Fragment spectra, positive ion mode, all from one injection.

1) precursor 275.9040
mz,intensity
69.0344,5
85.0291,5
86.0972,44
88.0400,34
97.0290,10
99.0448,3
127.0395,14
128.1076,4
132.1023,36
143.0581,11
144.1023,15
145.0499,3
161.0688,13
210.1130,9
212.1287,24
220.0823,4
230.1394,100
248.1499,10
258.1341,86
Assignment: Not annotated. Elutes at 269 s.

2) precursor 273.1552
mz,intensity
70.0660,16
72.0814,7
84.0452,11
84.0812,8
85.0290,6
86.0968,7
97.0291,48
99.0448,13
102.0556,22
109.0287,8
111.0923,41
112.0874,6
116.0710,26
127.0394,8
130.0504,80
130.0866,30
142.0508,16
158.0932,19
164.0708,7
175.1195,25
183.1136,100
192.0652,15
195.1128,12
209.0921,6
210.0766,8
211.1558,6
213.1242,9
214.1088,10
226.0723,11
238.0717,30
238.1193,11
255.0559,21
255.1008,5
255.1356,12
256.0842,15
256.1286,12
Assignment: Precursor loses H2O + NH3 to 238.1193. Fragments with one fitting formula: 158.0932 C6H12N3O2+, 142.0508 C6H8NO3+, 130.0866 C6H12NO2+, 130.0504 C5H8NO3+, 116.0710 C5H10NO2+, 112.0874 C5H10N3+, 111.0923 C6H11N2+, 102.0556 C4H8NO2+, 86.0968 C5H12N+, 84.0812 C5H10N+, 84.0452 C4H6NO+, 72.0814 C4H10N+, 70.0660 C4H8N+. Often a marker: 70.0660 (proline immonium); isomers are possible. Elutes at 268 s.

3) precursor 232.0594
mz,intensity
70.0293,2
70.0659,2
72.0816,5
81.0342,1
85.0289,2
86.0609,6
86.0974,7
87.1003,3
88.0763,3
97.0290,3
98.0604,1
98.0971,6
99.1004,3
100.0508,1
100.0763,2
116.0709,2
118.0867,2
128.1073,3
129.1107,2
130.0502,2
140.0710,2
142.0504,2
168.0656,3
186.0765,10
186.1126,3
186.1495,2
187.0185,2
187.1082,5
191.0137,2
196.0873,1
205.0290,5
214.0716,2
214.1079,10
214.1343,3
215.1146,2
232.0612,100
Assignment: Fragments with one fitting formula: 142.0504 C6H8NO3+, 140.0710 C7H10NO2+, 130.0502 C5H8NO3+, 118.0867 C5H12NO2+, 100.0508 C3H6N3O+, 98.0604 C5H8NO+, 97.0290 C5H5O2+, 88.0763 C4H10NO+, 86.0609 C4H8NO+, 85.0289 C4H5O2+, 81.0342 C5H5O+, 70.0659 C4H8N+, 70.0293 C3H4NO+. Often a marker: 70.0659 (proline immonium); isomers are possible. Elutes at 269 s.

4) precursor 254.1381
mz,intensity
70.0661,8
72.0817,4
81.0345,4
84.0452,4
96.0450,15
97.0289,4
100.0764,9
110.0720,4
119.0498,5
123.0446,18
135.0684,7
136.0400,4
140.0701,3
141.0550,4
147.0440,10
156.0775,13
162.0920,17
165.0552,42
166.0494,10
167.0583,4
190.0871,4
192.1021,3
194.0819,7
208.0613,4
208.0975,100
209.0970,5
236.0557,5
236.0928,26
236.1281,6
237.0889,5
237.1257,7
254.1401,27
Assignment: Tentative formulas, best first: C13H20NO4+ (58% of fragment height). Top candidate: [M+H]+ of C13H19NO4. Assuming C13H20NO4+: main product ions: 208.0975 C11H14NO3+, 194.0819 C10H12NO3+, 165.0552 C9H9O3+, 162.0920 C10H12NO+, 141.0550 C7H9O3+, 123.0446 C7H7O2+, 119.0498 C8H7O+, 100.0764 C5H10NO+, 97.0289 C5H5O2+, 96.0450 C5H6NO+, 81.0345 C5H5O+, 70.0661 C4H8N+. Precursor loses C2H6O to 208.0975. Elutes at 268 s.

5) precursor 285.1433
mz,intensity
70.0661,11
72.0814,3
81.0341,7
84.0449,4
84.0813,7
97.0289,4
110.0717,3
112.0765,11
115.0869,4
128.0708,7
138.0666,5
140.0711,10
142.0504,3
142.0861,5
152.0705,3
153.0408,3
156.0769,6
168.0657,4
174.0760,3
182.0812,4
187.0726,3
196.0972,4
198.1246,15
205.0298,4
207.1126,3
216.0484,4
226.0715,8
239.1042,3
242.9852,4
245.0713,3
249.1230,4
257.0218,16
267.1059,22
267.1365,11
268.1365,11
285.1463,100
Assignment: Precursor loses 2 H2O to 249.1230, C3H9N to 226.0715. Fragments with one fitting formula: 142.0504 C6H8NO3+, 140.0711 C7H10NO2+, 138.0666 C6H8N3O+, 128.0708 C6H10NO2+, 115.0869 C5H11N2O+, 112.0765 C6H10NO+, 110.0717 C5H8N3+, 97.0289 C5H5O2+, 84.0813 C5H10N+, 84.0449 C4H6NO+, 81.0341 C5H5O+, 72.0814 C4H10N+. Often a marker: 110.0717 (histidine immonium), 84.0813 (lysine or pipecolate immonium), 84.0449 (glutamate or glutamine fragment); isomers are possible. Elutes at 267 s.

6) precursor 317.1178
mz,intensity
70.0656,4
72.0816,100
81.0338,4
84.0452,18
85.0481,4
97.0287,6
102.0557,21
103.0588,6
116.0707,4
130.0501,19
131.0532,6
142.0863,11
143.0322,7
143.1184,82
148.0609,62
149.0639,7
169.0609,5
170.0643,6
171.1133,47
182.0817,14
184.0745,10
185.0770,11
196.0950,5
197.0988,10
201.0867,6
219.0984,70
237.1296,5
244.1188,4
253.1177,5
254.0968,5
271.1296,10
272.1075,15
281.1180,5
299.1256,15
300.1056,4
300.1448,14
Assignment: Precursor loses C5H8O4 to 185.0770. Fragments with one fitting formula: 171.1133 C8H15N2O2+, 148.0609 C5H10NO4+, 143.1184 C7H15N2O+, 142.0863 C7H12NO2+, 130.0501 C5H8NO3+, 102.0557 C4H8NO2+, 97.0287 C5H5O2+, 84.0452 C4H6NO+, 72.0816 C4H10N+. Often a marker: 84.0452 (glutamate or glutamine fragment); isomers are possible. Elutes at 267 s.

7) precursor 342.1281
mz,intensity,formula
70.0660,100,C4H8N+
81.0341,26,C5H5O+
82.0371,13,
84.0450,29,C4H6NO+
84.0813,18,C5H10N+
85.0291,14,C4H5O2+
97.0290,21,C5H5O2+
98.9849,56,
109.0288,14,C6H5O2+
110.0320,27,
111.0448,95,C6H7O2+
127.0392,12,C6H7O3+
128.0716,46,C6H10NO2+
150.0910,14,C9H12NO+
152.0564,16,C4H10NO5+
162.0914,49,C10H12NO+
168.0661,86,C8H10NO3+
180.1024,24,C10H14NO2+
196.0611,19,C9H10NO4+
210.0871,35,
213.0868,30,
232.1199,17,C10H18NO5+
237.0768,31,C12H13O5+
245.1137,50,C10H17N2O5+ (loss of C4H3NO2)
252.1319,13,
269.1143,14,C12H17N2O5+ (loss of C2H3NO2)
278.1069,15,
279.0978,22,C13H15N2O5+ (loss of CH5NO2)
296.1232,27,
296.1604,15,
297.1100,39,C13H17N2O6+ (loss of CH3NO)
306.1208,16,
324.1127,31,
324.1500,53,
325.1030,42,
325.1424,18,
Assignment: C14H20N3O7+; most likely C14H19N3O7 as [M+H]+. No structure assigned. Estimated probability 0.72. Elutes at 267 s.

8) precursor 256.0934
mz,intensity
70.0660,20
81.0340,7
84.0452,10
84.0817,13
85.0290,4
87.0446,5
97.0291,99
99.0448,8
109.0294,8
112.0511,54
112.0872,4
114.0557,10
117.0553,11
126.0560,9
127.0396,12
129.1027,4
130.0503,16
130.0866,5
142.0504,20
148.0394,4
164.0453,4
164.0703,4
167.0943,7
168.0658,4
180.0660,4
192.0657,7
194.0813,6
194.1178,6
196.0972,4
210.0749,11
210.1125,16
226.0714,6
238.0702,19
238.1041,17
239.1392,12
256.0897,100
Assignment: Fragments with one fitting formula: 142.0504 C6H8NO3+, 130.0503 C5H8NO3+, 127.0396 C6H7O3+, 126.0560 C6H8NO2+, 117.0553 C5H9O3+, 114.0557 C5H8NO2+, 112.0511 C4H6N3O+, 109.0294 C6H5O2+, 99.0448 C5H7O2+, 97.0291 C5H5O2+, 84.0452 C4H6NO+, 81.0340 C5H5O+. Elutes at 268 s.

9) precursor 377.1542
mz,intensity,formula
57.0342,6,C3H5O+
69.0344,4,
70.0658,10,C4H8N+
72.0815,10,C4H10N+
73.0292,16,C3H5O2+
81.0336,4,
84.0448,5,C4H6NO+
84.0812,4,C5H10N+
85.0290,11,C4H5O2+
86.0973,5,C5H12N+
97.0290,7,C5H5O2+
128.0703,4,C6H10NO2+
130.0504,17,C5H8NO3+
131.0533,6,
137.0713,8,C7H9N2O+
144.1022,4,
179.0824,8,C9H11N2O2+
197.0931,15,C9H13N2O3+
209.0928,5,C10H13N2O3+
215.1034,27,C9H15N2O4+
215.1397,18,C10H19N2O3+
226.0710,4,C10H12NO5+
227.0752,10,
227.1033,18,C10H15N2O4+
227.1397,6,C11H19N2O3+
230.0711,4,
245.1138,100,C10H17N2O5+
248.0815,7,
260.0799,6,
269.1138,7,C12H17N2O5+
287.1256,5,C12H19N2O6+ (loss of C3H6O3)
293.1502,7,
331.1159,4,C13H19N2O8+ (loss of C2H6O)
341.1389,5,
359.1431,16,
377.1595,17,precursor
Assignment: C15H25N2O9+; most likely C15H24N2O9 as [M+H]+. No structure assigned. Estimated probability 0.90. Elutes at 268 s.

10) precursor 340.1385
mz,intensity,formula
69.0343,3,C4H5O+
70.0657,6,C4H8N+
72.0814,4,C4H10N+
81.0343,24,C5H5O+
84.0451,2,
84.0812,3,
85.0287,4,C4H5O2+
97.0286,3,C5H5O2+
98.9848,75,
99.0445,13,C5H7O2+
109.0290,50,C6H5O2+
110.0716,4,
114.0553,3,
127.0397,11,C6H7O3+
145.0499,4,C6H9O4+
150.0913,5,C9H12NO+
156.0769,5,
176.0709,4,C10H10NO2+
178.0868,4,C10H12NO2+
178.9510,2,
180.0653,3,
208.0620,3,C10H10NO4+
211.1083,3,
225.0168,22,
237.1224,3,
243.0274,8,
252.0866,4,
292.1200,2,
294.0653,3,
294.1505,3,
304.1189,4,C16H18NO5+ (loss of 2 H2O)
322.0907,4,
322.1302,19,C16H20NO6+ (loss of H2O)
322.9952,9,
340.1407,100,precursor
Assignment: Best ion formula, uncertain: C16H22NO7+. This scan alone may not settle the call. Estimated probability 0.75. Elutes at 269 s.

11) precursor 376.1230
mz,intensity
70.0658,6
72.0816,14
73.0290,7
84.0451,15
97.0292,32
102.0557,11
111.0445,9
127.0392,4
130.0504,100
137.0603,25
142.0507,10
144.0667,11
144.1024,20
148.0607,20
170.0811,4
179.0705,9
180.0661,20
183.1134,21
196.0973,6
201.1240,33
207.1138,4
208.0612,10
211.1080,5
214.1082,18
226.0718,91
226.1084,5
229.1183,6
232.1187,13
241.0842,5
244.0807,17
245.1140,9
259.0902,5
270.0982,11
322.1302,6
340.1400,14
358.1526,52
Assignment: Fragments with one fitting formula: 144.1024 C7H14NO2+, 144.0667 C6H10NO3+, 142.0507 C6H8NO3+, 137.0603 C8H9O2+, 130.0504 C5H8NO3+, 111.0445 C6H7O2+, 102.0557 C4H8NO2+, 97.0292 C5H5O2+, 84.0451 C4H6NO+, 73.0290 C3H5O2+, 72.0816 C4H10N+, 70.0658 C4H8N+. Often a marker: 84.0451 (glutamate or glutamine fragment); isomers are possible. Elutes at 269 s.

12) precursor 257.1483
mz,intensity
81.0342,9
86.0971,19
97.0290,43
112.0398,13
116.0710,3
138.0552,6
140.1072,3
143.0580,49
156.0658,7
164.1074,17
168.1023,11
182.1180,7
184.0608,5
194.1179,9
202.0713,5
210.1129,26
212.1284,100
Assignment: Precursor loses CH3NO to 212.1284. Fragments with one fitting formula: 164.1074 C10H14NO+, 156.0658 C7H10NO3+, 138.0552 C7H8NO2+, 112.0398 C5H6NO2+, 97.0290 C5H5O2+, 86.0971 C5H12N+, 81.0342 C5H5O+. Often a marker: 86.0971 (leucine or isoleucine immonium); isomers are possible. Elutes at 268 s.

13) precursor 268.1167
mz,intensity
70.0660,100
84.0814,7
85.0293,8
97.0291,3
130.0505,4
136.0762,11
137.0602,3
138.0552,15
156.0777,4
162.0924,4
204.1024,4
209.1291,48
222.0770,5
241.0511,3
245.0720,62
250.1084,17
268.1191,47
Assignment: Precursor loses H2O to 250.1084, C5H8O4 to 136.0762. Fragments with one fitting formula: 138.0552 C7H8NO2+, 136.0762 C8H10NO+, 85.0293 C4H5O2+, 84.0814 C5H10N+, 70.0660 C4H8N+. Often a marker: 70.0660 (proline immonium); isomers are possible. Elutes at 269 s.

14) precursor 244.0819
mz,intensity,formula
57.0343,5,C3H5O+
70.0660,18,C4H8N+
72.0815,8,C4H10N+
81.0341,4,C5H5O+
84.0451,22,C4H6NO+
84.0817,6,C5H10N+
85.0292,5,C4H5O2+
86.0971,6,
87.0446,5,C4H7O2+
97.0291,45,C5H5O2+
113.0352,17,
114.0553,11,C5H8NO2+
116.0710,12,C5H10NO2+
128.0710,11,C6H10NO2+
130.0504,67,C5H8NO3+
142.0504,27,C6H8NO3+
143.0579,4,
146.0931,5,
152.0707,6,C8H10NO2+ (loss of C2H4O4)
154.0867,4,C8H12NO2+ (loss of C2H2O4)
156.0651,5,
158.0930,100,
162.0557,7,C9H8NO2+ (loss of CH6O4)
170.0817,15,C8H12NO3+ (loss of C2H2O3)
180.0659,33,C9H10NO3+ (loss of CH2O2 + H2O)
180.1026,4,
182.0817,4,C9H12NO3+ (loss of CH2O3)
198.0766,16,C9H12NO4+ (loss of CH2O2)
198.1121,19,
200.0544,8,
208.0615,8,C10H10NO4+ (loss of 2 H2O)
216.0869,11,C9H14NO5+ (loss of CO)
226.0715,38,C10H12NO5+ (loss of H2O)
226.1163,17,
226.1451,5,
244.0817,35,precursor
Assignment: C10H14NO6+; most likely C10H13NO6 as [M+H]+. No structure assigned. Likely class: Carboxylic acids and derivatives. Estimated probability 0.98. Elutes at 268 s.

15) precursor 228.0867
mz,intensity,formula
69.0341,10,C4H5O+
70.0659,11,C4H8N+
72.0452,14,C3H6NO+
84.0450,9,C4H6NO+
85.0656,13,C5H9O+
86.0972,41,
97.0292,29,C5H5O2+
98.0605,9,C5H8NO+
121.0650,9,C8H9O+
126.0552,9,C6H8NO2+
133.0654,8,C9H9O+ (loss of CH5NO4)
136.0764,12,C8H10NO+ (loss of C2H4O4)
140.0346,35,C6H6NO3+ (loss of C4H8O2)
141.0549,31,C7H9O3+ (loss of C3H5NO2)
142.0866,27,C7H12NO2+ (loss of C3H2O3)
150.0548,10,C8H8NO2+ (loss of C2H6O3)
151.0757,11,C9H11O2+ (loss of CH3NO3)
163.0756,9,
164.0713,12,C9H10NO2+ (loss of CH2O2 + H2O)
165.0664,9,
166.0868,41,C9H12NO2+ (loss of CH2O3)
175.0513,12,
182.0816,50,C9H12NO3+ (loss of CH2O2)
182.1176,21,
183.1126,12,
187.0184,31,
192.0661,9,C10H10NO3+ (loss of 2 H2O)
192.1024,23,
193.0614,42,
205.0289,63,
210.0402,9,
210.0768,51,C10H12NO4+ (loss of H2O)
210.1130,44,
211.0722,29,
211.1075,14,
228.0871,100,precursor
Assignment: C10H14NO5+; most likely C10H13NO5 as [M+H]+. No structure assigned. Estimated probability 0.86. Elutes at 268 s.

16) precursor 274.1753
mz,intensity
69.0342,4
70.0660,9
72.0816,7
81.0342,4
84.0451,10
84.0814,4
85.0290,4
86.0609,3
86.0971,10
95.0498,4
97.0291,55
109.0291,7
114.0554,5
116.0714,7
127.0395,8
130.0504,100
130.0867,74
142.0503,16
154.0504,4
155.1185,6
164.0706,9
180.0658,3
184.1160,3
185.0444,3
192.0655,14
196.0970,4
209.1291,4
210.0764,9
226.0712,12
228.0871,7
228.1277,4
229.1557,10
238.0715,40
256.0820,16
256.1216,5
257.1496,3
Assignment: Precursor loses CH3NO to 229.1557. Fragments with one fitting formula: 155.1185 C8H15N2O+, 142.0503 C6H8NO3+, 130.0867 C6H12NO2+, 130.0504 C5H8NO3+, 127.0395 C6H7O3+, 116.0714 C5H10NO2+, 114.0554 C5H8NO2+, 97.0291 C5H5O2+, 86.0971 C5H12N+, 84.0451 C4H6NO+. Elutes at 269 s.

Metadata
Source given for the study: cereal vinegar sediment (food)
Acquired on: Q Exactive HF-X
Study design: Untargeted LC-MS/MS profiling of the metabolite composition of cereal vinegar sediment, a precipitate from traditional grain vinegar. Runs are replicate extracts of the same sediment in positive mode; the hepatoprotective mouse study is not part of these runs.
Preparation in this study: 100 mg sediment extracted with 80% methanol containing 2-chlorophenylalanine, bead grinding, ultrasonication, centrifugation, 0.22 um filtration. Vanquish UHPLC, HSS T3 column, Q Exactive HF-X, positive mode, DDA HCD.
Method: positive mode, HSS T3, Q Exactive HF-X
Extract: 80% methanol
Material: cereal vinegar sediment
Title: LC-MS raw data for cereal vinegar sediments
